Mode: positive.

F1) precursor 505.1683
strong (>30%): 203.0521 [C6H12NaO6+] 325.1032 [C17H18NaO5+] 505.1704 [precursor]
medium (5-30%): 137.0580 [C6H10NaO2+] 185.0824 [C9H13O4+] 204.0569 326.1061
weak (<5%): 153.0519 [C6H10NaO3+] 369.1205 [C17H21O9+]
What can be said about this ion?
[M+Na]+ of C23H30O11; a weak lead is Hovetrichoside A, COc1cc(C(CO)C(OC2OC(CO)C(O)C(O)C2O)c2ccc(O)c(OC)c2)ccc1O or something close to it. Likely class: Stilbenes. (p = 0.61). Eluted at 2.9 min.
Possible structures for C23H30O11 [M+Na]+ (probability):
- Hovetrichoside A, COc1cc(C(CO)C(OC2OC(CO)C(O)C(O)C2O)c2ccc(O)c(OC)c2)ccc1O, p=0.61
- none of these, p=0.39

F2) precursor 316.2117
strong (>30%): 102.0915 [C5H12NO+] 123.1173 [C9H15+]
medium (5-30%): 81.0706 [C6H9+] 84.0812 [C5H10N+] 95.0854 [C7H11+] 115.0389 [C5H7O3+] 128.1058 [C7H14NO+] 137.0614 184.1709 [C11H22NO+] 316.2116 [precursor]
weak (<5%): 103.0934 153.0549 [C8H9O3+]
Identity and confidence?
Likely formula C16H29NO5 ([M+H]+, ion C16H30NO5+). Likely class: Fatty Acyls. (p = 0.90). Eluted at 3.0 min.
Possible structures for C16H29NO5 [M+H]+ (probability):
- COC(=O)CCC(=O)OCCN1C(C)(C)CC(O)CC1(C)C, p=0.11
- CC1(C)CC(OC(=O)CCCC(=O)O)CC(C)(C)N1CCO (in silico), p=0.03
- COC(=O)CCC(=O)OC1CC(C)(C)N(CCO)C(C)(C)C1 (in silico), p=0.03
- none of these, p=0.83

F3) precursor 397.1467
strong (>30%): 234.0853 [C11H15NaO4+•] 397.1452 [precursor]
medium (5-30%): 140.0689 167.0707 [C9H11O3+] 168.0735 185.0394 235.0918
weak (<5%): 181.0473 [C7H10NaO4+] 219.0154 [C7H7O8+] 219.0586 366.1272
Best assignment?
[M+Na]+ of C17H26O9; a weak lead is Dihydrosyringin, COc1cc(CCCO)cc(OC)c1OC1OC(CO)C(O)C(O)C1O or something close to it. (p = 0.50). Eluted at 3.1 min.
Possible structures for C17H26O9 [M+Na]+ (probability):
- Dihydrosyringin, COc1cc(CCCO)cc(OC)c1OC1OC(CO)C(O)C(O)C1O, p=0.41
- none of these, p=0.59

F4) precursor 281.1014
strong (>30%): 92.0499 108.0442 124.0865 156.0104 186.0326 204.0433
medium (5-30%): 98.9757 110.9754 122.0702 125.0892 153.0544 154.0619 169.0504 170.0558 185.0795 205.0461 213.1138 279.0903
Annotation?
Ion formula probably C14H17O6+. This scan alone may not settle the call. Some main peaks are unassigned, so the spectrum may be mixed. Eluted at 3.2 min.

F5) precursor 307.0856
strong (>30%): 120.0442 [C7H6NO+ (*c1ccc(NC=O)cc1)] 123.0786 [C6H9N3+•] 124.0868 [C6H10N3+ (*Nc1nc(C)cc(C)n1)] 148.0492 184.0057 [C7H6NO3S+ (*S(=O)(=O)c1ccc(NC=O)cc1)] 186.0329 [C6H8N3O2S+ (*S(=O)(=O)Nc1nc(C)cc(C)n1)] 204.0429 [C6H10N3O3S+] 241.1068 [C13H13N4O+ (H2O2S lost)] 307.0840 [precursor]
medium (5-30%): 93.0332 [C6H5O+] 95.0623 96.0686 108.0442 [C6H6NO+] 122.0714 [C6H8N3+ (*Nc1nc(C)cc(C)n1)] 136.0383 213.1128 [C12H13N4+ (CH2O3S lost)] 214.0968 [C12H12N3O+ (CH3NO2S lost)] 242.1103
Best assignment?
[M+H]+ of C13H14N4O3S, probably Cc1cc(C)nc(NS(=O)(=O)c2ccc(NC=O)cc2)n1. Likely class: Benzene and substituted derivatives. (p = 0.72). Eluted at 3.3 min.
Possible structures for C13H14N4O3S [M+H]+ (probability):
- Cc1cc(C)nc(NS(=O)(=O)c2ccc(NC=O)cc2)n1, p=0.72
- none of these, p=0.28

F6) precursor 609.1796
strong (>30%): 609.1782 [precursor]
medium (5-30%): 181.0489 [C9H9O4+] 205.0455 267.0819 283.1510 [C13H24NaO5+]
weak (<5%): 220.0325 266.0749 281.1346 323.1426 325.1575 353.1872 365.0842 365.1497 366.0905 471.1877 517.1302 549.1936 606.2269
Best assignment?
Likely formula C26H34O15 ([M+Na]+, ion C26H34NaO15+). This scan alone may not settle the call. (p = 0.87). Eluted at 3.4 min.

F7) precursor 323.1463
strong (>30%): 323.1442 [precursor]
medium (5-30%): 105.0702 [C8H9+] 109.0684 112.0480 123.0812 [C8H11O+] 161.0955 [C11H13O+] 165.0899 175.0750 [C11H11O2+] 181.0477 [C7H10NaO4+] 183.0654 [C9H11O4+] 251.1292 [C14H19O4+ (CH5NaO2 lost)] 281.1288 305.1343 [C15H22NaO5+ (H2O lost)] 307.1503 321.1290
What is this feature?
Ion formula probably C15H24NaO6+. (p = 0.76). Eluted at 3.5 min.

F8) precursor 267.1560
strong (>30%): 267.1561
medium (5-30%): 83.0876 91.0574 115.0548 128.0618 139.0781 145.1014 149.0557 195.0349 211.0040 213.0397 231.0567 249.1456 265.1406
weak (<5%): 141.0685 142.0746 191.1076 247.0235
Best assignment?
Ion formula probably C13H24NaO4+. This scan alone may not settle the call. Eluted at 3.6 min.

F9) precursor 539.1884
strong (>30%): 539.1843 [precursor]
medium (5-30%): 151.0388 [C8H7O3+] 167.0711 [C9H11O3+] 175.0366 [C8H8NaO3+] 181.0487 [C9H9O4+] 181.0864 [C10H13O3+] 235.0973 [C13H15O4+] 267.1549 [C13H24NaO4+] 281.1373 283.1498 293.0973 [C22H13O+] 295.1508 [C14H24NaO5+] 297.1664 323.1465 329.0843 329.1311 347.1465 479.1889
Which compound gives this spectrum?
Ion formula probably C27H32NaO10+. This scan alone may not settle the call. (p = 0.75). Eluted at 3.6 min.

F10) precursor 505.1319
strong (>30%): 505.1313 [precursor]
medium (5-30%): 133.1008 [C10H13+] 137.0960 [C9H13O+] 162.0280 [C7H7NaO3+•] 181.0487 [C9H9O4+] 191.1420 265.1404 267.1559
weak (<5%): 149.1321 [C11H17+] 177.1631 [C13H21+] 182.0524 205.0467 [C9H10NaO4+] 209.1524 220.0336 [C9H9NaO5+•] 249.1112 285.1318 323.1217 365.0844
Which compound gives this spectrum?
Ion formula probably C22H26NaO12+. (p = 0.81). Eluted at 3.9 min.
Possible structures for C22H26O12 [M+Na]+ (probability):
- 4-Hydroxy-2-methoxyphenol 1-O-(6-O-syringoyl)glucoside, COc1cc(O)ccc1OC1OC(COC(=O)c2cc(OC)c(O)c(OC)c2)C(O)C(O)C1O, p=0.14
- COc1cc(OC2OC(COC(=O)c3cc(OC)c(O)c(OC)c3)C(O)C(O)C2O)ccc1O, p=0.04
- none of these, p=0.82

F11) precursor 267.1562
strong (>30%): 267.1559 [precursor]
medium (5-30%): 249.1458 [C13H22NaO3+ (H2O lost)]
weak (<5%): 91.0536 [C7H7+] 109.0664 250.1488 265.1411
Best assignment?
[M+Na]+ of C13H24O4; a weak lead is Brassylic acid, O=C(O)CCCCCCCCCCCC(=O)O or something close to it. (p = 0.54). Eluted at 4.0 min.
Possible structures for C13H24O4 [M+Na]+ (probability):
- Brassylic acid, O=C(O)CCCCCCCCCCCC(=O)O, p=0.40
- 7-Megastigmene-3,5,6,9-tetraol, CC(O)C=CC1(O)C(C)(C)CC(O)CC1(C)O, p=0.03
- none of these, p=0.57

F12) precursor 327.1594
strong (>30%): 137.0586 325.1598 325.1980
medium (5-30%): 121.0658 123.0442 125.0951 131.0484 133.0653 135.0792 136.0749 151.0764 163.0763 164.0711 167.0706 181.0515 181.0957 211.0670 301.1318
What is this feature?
Likely formula C20H22O4 ([M+H]+, ion C20H23O4+). Some main peaks are unassigned, so the spectrum may be mixed. Eluted at 4.0 min.

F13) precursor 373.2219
strong (>30%): 109.1012 [C8H13+] 135.1166 [C10H15+] 137.0959 [C9H13O+] 175.1476 [C13H19+] 193.1584 [C13H21O+] 211.1690 [C13H23O2+]
medium (5-30%): 95.0857 [C7H11+] 107.0855 [C8H11+] 119.0855 [C9H11+] 121.1014 [C9H13+] 123.0803 [C8H11O+] 123.1166 [C9H15+] 133.1010 [C10H13+] 136.1199 149.1318 [C11H17+] 151.1111 [C10H15O+] 151.1477 [C11H19+] 153.1273 [C10H17O+]
Annotation?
Likely formula C19H32O7 ([M+H]+, ion C19H33O7+). Likely class: Fatty Acyls. (p = 0.98). Eluted at 4.2 min.
Possible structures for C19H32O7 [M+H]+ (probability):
- CC1=CC(=O)CC(C)(C)C1CCC(C)OC1OC(CO)C(O)C(O)C1O, p=0.12
- none of these, p=0.88

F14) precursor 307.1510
strong (>30%): 307.1515 [precursor]
medium (5-30%): 289.1392 [C15H22NaO4+ (H2O lost)] 305.1364
weak (<5%): 98.9762 99.0425 [C3H8NaO2+] 107.0476 [C5H8NaO+] 119.0866 [C9H11+] 121.0653 [C8H9O+] 123.0806 [C8H11O+] 126.0901 133.0646 [C9H9O+] 158.9971 161.0594 [C10H9O2+] 181.0497 [C9H9O4+] 185.0987 249.1128 290.1440 291.1582
Annotation?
Ion formula probably C15H24NaO5+. (p = 0.59). Eluted at 4.2 min.

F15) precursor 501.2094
strong (>30%): 501.2093 [precursor]
medium (5-30%): 107.0494 [C7H7O+] 268.0946 [C13H16O6+•]
weak (<5%): 98.9756 108.0527 158.9962 177.0073 178.0647 185.0460 [C8H9O5+] 203.0528 [C6H12NaO6+] 207.0327 209.1539 [C13H21O2+] 225.0430 249.0436 259.0909 291.0904 309.1023 355.1204
Which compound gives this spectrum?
[M+Na]+ of C25H34O9; a weak lead is OCC1OC(OC(CCc2ccc(O)cc2)CC(O)CCc2ccc(O)cc2)C(O)C(O)C1O or something close to it. (p = 0.51). Eluted at 4.2 min.
Possible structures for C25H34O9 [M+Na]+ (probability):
- OCC1OC(OC(CCc2ccc(O)cc2)CC(O)CCc2ccc(O)cc2)C(O)C(O)C1O, p=0.51
- none of these, p=0.49

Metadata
Organism: Homo sapiens
Instrument: maXis
Study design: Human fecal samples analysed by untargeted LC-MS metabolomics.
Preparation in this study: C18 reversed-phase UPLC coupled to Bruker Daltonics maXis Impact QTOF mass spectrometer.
Material: feces
Method: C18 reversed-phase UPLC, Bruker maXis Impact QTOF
Dataset: ONR - Human- QTOF
